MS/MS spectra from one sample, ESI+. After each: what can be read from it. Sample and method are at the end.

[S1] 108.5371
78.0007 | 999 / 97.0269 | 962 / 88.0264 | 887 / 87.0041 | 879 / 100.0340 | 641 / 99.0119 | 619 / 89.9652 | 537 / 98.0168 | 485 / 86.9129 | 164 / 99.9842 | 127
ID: Likely inorganic or metal-containing ion. This scan alone may not settle the call. Estimated probability 0.74. It comes off at 10.0 min.

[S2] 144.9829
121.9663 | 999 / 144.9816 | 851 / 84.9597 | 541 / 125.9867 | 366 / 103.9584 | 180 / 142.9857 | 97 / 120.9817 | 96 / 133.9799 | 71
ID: Reads as iron adduct ion (FeC3H7NO2+). This scan alone may not settle the call. Estimated probability 0.95. It comes off at 10.0 min.

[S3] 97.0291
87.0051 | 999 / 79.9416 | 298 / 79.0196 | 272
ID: Ion formula probably C5H5O2+. Some main peaks are unassigned, so the spectrum may be mixed. It comes off at 10.0 min.

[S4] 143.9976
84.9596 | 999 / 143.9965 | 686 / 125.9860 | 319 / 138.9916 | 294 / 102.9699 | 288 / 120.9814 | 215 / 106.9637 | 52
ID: Likely inorganic or metal-containing ion. Estimated probability 0.80. It comes off at 10.0 min.

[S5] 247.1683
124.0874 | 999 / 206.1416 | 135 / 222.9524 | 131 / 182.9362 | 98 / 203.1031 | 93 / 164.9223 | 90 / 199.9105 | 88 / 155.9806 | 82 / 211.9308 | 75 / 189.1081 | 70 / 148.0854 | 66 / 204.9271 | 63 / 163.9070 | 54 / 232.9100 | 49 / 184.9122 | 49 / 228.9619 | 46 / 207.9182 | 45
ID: Ion formula probably C12H19N6+. This scan alone may not settle the call. Estimated probability 0.87. It comes off at 10.0 min.
Peak assignments: 124.0874 = C6H10N3+ | 148.0854 = C8H10N3+ (loss of C4H9N3) | 203.1031 = C9H11N6+ (loss of C3H8) | 206.1416 = C10H16N5+ (loss of C2H3N)

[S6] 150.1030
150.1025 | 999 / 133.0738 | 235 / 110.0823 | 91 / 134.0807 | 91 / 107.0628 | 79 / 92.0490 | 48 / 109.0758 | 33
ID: Likely formula C8H11N3 ([M+H]+, ion C8H12N3+). It comes off at 9.9 min.

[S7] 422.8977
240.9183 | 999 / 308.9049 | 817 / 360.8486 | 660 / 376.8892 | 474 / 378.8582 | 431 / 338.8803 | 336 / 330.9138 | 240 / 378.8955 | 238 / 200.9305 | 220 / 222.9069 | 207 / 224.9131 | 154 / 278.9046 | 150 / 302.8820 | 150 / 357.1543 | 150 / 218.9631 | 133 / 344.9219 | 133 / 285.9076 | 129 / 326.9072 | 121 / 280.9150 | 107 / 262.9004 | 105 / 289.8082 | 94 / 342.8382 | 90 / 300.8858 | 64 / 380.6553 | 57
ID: Losses from the precursor: CH2O2 to 376.8892. Ranked ion formulas (unconfirmed): C11H8BrN2O7S2+ (96% of fragment height). It comes off at 9.9 min.

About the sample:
Organism or sample type: Homo sapiens
MS platform: maXis
This injection: material: facial skin swab; method: C18 reverse phase, ESI positive, maXis; extract: ethanol-water 1:1; clinical group: healthy
Project: Shiseido skin samples
